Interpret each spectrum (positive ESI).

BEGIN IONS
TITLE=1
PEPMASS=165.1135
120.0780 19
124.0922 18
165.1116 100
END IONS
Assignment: The ion is C8H13N4+. A better scan would help confirm this. Eluted at 558 s.

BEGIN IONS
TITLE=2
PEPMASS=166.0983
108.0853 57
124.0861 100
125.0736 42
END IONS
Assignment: The ion is C8H12N3O+. A better scan would help confirm this. Confidence 0.96. Eluted at 563 s.
Fragment ions: 124.0861 C6H10N3+ loss of C2H2O

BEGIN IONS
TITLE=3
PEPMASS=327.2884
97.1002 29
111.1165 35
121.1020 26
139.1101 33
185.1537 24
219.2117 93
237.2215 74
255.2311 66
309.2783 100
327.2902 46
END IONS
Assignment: Best ion formula, uncertain: C20H39O3+. Confidence 0.62. Eluted at 460 s.
Possible structures for C20H38O3 [M+H]+ (probability): 0.22 1-hydroxybutan-2-yl (Z)-hexadec-9-enoate, CCCCCCC=CCCCCCCCC(=O)OC(CC)CO | 0.11 2-hydroxybutyl (Z)-hexadec-9-enoate, CCCCCCC=CCCCCCCCC(=O)OCC(O)CC | 0.06 (3-hydroxy-2-methylpropyl) (Z)-hexadec-9-enoate, CCCCCCC=CCCCCCCCC(=O)OCC(C)CO | 0.61 other
Fragment ions: 327.2902 C20H39O3+ precursor | 309.2783 C20H37O2+ loss of H2O | 255.2311 C16H31O2+ loss of C4H8O | 237.2215 C16H29O+ loss of C4H10O2 | 185.1537 C11H21O2+ loss of C9H18O | 139.1101 C9H15O+ loss of C11H24O2 | 121.1020 C9H13+ | 111.1165 C8H15+ | 97.1002 C7H13+

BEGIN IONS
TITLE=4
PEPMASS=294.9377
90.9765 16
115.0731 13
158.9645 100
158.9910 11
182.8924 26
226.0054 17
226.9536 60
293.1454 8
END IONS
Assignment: Probably not a sample metabolite as such: salt cluster ion, C4O4F6Na3+. Confidence 0.96. Eluted at 555 s.

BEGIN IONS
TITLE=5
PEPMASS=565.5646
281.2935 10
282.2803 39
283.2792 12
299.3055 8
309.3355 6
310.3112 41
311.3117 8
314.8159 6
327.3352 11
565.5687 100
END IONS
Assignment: [M+H]+ of C36H72N2O2; probably N-[2-(hexadecanoylamino)ethyl]octadecanamide, CCCCCCCCCCCCCCCCCC(=O)NCCNC(=O)CCCCCCCCCCCCCCC or a near isomer. Likely class: Fatty Acyls. A better scan would help confirm this. Confidence 0.74. Eluted at 520 s.
Possible structures for C36H72N2O2 [M+H]+ (probability): 0.74 N-[2-(hexadecanoylamino)ethyl]octadecanamide, CCCCCCCCCCCCCCCCCC(=O)NCCNC(=O)CCCCCCCCCCCCCCC | 0.26 other
Fragment ions: 565.5687 C36H73N2O2+ precursor | 327.3352 C20H43N2O+ | 310.3112 C20H40NO+ | 299.3055 C18H39N2O+ | 282.2803 C18H36NO+ | 281.2935 C18H37N2+

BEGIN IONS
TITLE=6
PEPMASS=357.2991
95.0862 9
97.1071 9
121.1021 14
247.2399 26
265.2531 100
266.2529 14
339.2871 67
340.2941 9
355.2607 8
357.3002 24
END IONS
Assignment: Likely formula C21H40O4 ([M+H]+, ion C21H41O4+). Likely class: Glycerolipids. Confidence 0.94. Eluted at 435 s.
Fragment ions: 357.3002 C21H41O4+ precursor | 339.2871 C21H39O3+ loss of H2O | 265.2531 C18H33O+ loss of C3H8O3 | 247.2399 C18H31+ loss of C3H10O4 | 121.1021 C9H13+ | 95.0862 C7H11+

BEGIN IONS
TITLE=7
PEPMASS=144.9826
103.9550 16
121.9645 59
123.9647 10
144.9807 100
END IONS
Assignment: Likely inorganic or metal-containing ion. Confidence 0.80. Eluted at 544 s.

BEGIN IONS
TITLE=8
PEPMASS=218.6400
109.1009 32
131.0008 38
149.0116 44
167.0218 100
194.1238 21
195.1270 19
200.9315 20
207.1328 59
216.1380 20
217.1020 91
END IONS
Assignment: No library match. No formula scored well. Eluted at 442 s.

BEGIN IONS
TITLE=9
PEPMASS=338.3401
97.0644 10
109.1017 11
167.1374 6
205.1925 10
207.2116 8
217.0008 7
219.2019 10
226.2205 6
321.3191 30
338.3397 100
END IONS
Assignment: Likely formula C22H43NO ([M+H]+, ion C22H44NO+). A better scan would help confirm this. Confidence 0.74. Eluted at 502 s.
Fragment ions: 338.3397 C22H44NO+ precursor | 321.3191 C22H41O+ loss of NH3 | 207.2116 C15H27+ loss of C7H17NO | 109.1017 C8H13+ | 97.0644 C6H9O+

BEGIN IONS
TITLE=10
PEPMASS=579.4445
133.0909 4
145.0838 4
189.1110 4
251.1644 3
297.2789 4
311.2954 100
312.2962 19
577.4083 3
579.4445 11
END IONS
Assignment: Best ion formula, uncertain: C31H63O9+. Confidence 0.55. Eluted at 470 s.
Possible structures for C31H62O9 [M+H]+ (probability): 0.34 CCCCCCCCCCCCCCCCCC(=O)OCCOCCOCCOCCOCCOCC(O)CO | 0.66 other
Fragment ions: 579.4445 C31H63O9+ precursor | 311.2954 C20H39O2+ | 297.2789 C19H37O2+

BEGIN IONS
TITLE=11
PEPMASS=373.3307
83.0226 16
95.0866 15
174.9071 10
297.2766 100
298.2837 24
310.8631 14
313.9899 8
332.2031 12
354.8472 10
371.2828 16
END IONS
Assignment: Best ion formula, uncertain: C22H45O4+. A better scan would help confirm this. Confidence 0.69. Eluted at 491 s.
Fragment ions: 297.2766 C19H37O2+ loss of C3H8O2 | 95.0866 C7H11+

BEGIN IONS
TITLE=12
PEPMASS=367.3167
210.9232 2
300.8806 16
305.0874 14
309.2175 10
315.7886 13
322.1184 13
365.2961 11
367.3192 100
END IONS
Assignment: The ion is C21H44NaO3+. Another ion of the same compound would help confirm this. Eluted at 492 s.

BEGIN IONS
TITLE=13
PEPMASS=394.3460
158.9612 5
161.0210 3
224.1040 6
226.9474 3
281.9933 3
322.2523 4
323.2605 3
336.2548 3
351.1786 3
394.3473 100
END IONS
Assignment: Best ion formula, uncertain: C28H44N+. A better scan would help confirm this. Eluted at 539 s.

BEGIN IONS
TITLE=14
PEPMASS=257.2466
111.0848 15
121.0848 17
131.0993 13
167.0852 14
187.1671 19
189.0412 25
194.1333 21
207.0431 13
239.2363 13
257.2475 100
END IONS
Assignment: Best ion formula, uncertain: C16H33O2+. A better scan would help confirm this. Much of the strong signal is not assigned to this ion. Eluted at 457 s.

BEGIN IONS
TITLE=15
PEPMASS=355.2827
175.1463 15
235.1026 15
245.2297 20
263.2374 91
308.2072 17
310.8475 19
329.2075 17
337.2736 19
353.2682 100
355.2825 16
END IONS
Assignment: Best ion formula, uncertain: C21H39O4+. Eluted at 423 s.

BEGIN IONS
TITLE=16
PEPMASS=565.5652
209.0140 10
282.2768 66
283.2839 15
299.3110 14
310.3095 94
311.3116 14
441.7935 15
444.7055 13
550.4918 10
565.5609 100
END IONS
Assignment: [M+H]+ of C36H72N2O2; probably N-[2-(hexadecanoylamino)ethyl]octadecanamide, CCCCCCCCCCCCCCCCCC(=O)NCCNC(=O)CCCCCCCCCCCCCCC or a near isomer. A better scan would help confirm this. Confidence 0.74. Eluted at 514 s.
Possible structures for C36H72N2O2 [M+H]+ (probability): 0.74 N-[2-(hexadecanoylamino)ethyl]octadecanamide, CCCCCCCCCCCCCCCCCC(=O)NCCNC(=O)CCCCCCCCCCCCCCC | 0.26 other
Fragment ions: 565.5609 C36H73N2O2+ precursor | 310.3095 C20H40NO+ | 282.2768 C18H36NO+

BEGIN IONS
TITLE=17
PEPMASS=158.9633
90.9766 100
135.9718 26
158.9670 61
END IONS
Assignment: Probably not a sample metabolite as such: salt cluster ion, C2H2O4Na3+. A better scan would help confirm this. Confidence 0.95. Eluted at 526 s.

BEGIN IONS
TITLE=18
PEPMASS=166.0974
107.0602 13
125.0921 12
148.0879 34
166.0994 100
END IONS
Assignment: Likely formula C8H11N3O ([M+H]+, ion C8H12N3O+). Confidence 0.83. Eluted at 574 s.
Possible structures for C8H11N3O [M+H]+ (probability): 0.06 Cc1cc(C2CC2O)nc(N)n1 (in silico) | 0.06 N-methyl-4-(methylamino)pyridine-2-carboxamide, CNC(=O)c1cc(NC)ccn1 | 0.04 N-(2,4-diaminophenyl)acetamide, CC(=O)Nc1ccc(N)cc1N | 0.03 CC(=O)Nc1c(N)cccc1N (in silico) | 0.81 other
Fragment ions: 166.0994 C8H12N3O+ precursor | 148.0879 C8H10N3+ loss of H2O | 107.0602 C6H7N2+ loss of C2H5NO

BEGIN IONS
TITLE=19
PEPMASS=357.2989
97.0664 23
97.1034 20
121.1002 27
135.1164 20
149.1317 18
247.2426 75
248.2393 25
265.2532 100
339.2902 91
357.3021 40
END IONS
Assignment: Likely formula C21H40O4 ([M+H]+, ion C21H41O4+). Confidence 0.90. Eluted at 442 s.
Fragment ions: 357.3021 C21H41O4+ precursor | 339.2902 C21H39O3+ loss of H2O | 265.2532 C18H33O+ loss of C3H8O3 | 247.2426 C18H31+ loss of C3H10O4 | 149.1317 C11H17+ | 135.1164 C10H15+ | 121.1002 C9H13+ | 97.0664 C6H9O+

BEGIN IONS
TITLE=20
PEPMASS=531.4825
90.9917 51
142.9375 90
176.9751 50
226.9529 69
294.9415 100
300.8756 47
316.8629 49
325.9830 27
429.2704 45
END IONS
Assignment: The ion is C32H64N2NaO2+. Another ion of the same compound would help confirm this. Eluted at 582 s.

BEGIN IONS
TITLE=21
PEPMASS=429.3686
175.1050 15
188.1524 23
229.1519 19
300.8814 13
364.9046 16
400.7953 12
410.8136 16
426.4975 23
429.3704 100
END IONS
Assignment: Best ion formula, uncertain: C29H49O2+. A better scan would help confirm this. Much of the strong signal is not assigned to this ion. Eluted at 515 s.

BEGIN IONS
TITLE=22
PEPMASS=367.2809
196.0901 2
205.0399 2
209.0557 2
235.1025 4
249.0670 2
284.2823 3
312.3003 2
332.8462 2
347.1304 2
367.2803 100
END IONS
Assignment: Best ion formula, uncertain: C20H40NaO4+. Another ion of the same compound would help confirm this. Eluted at 451 s.

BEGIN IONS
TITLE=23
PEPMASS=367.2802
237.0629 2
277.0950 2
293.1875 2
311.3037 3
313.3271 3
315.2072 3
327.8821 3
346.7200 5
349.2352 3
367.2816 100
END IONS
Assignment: Best ion formula, uncertain: C20H40NaO4+. Another ion of the same compound would help confirm this. Eluted at 453 s.

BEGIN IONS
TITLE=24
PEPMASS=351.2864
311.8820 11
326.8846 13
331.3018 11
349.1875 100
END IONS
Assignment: Best ion formula, uncertain: C20H40NaO3+. Another ion of the same compound would help confirm this. Much of the strong signal is not assigned to this ion. Eluted at 487 s.

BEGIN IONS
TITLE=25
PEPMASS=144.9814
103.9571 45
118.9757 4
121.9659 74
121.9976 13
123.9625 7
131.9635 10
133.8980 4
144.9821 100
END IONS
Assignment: Best ion formula, uncertain: C5H2N2NaS+. A better scan would help confirm this. Much of the strong signal is not assigned to this ion. Eluted at 578 s.

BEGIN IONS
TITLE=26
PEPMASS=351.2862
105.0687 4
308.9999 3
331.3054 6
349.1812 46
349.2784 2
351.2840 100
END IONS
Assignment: The ion is C20H40NaO3+. Another ion of the same compound would help confirm this. Eluted at 485 s.

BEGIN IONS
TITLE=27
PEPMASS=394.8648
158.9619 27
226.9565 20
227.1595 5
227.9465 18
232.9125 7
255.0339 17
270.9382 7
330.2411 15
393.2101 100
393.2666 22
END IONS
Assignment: Probably not a sample metabolite as such: salt cluster ion, C3H7O8Cl2Na5K+. A better scan would help confirm this. Confidence 0.94. Eluted at 580 s.

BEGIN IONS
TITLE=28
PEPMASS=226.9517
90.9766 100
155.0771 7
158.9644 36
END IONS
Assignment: Probably not a sample metabolite as such: salt cluster ion, C3HO4F3Na3+. A better scan would help confirm this. Confidence 0.95. Eluted at 571 s.

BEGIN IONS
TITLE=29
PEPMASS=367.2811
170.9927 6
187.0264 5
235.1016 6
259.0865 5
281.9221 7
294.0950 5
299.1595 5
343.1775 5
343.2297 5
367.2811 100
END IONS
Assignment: The ion is C20H40NaO4+. Another ion of the same compound would help confirm this. Eluted at 446 s.

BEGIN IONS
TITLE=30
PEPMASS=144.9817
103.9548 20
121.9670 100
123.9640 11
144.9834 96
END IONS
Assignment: Likely inorganic or metal-containing ion. Confidence 0.80. Eluted at 581 s.

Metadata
Organism or sample type: Homo sapiens
Acquired on: maXis
Material: facial skin swab
Method: C18 reverse phase, ESI positive, maXis
Clinical group: healthy
Extract: ethanol-water 1:1
Title: Shiseido skin samples
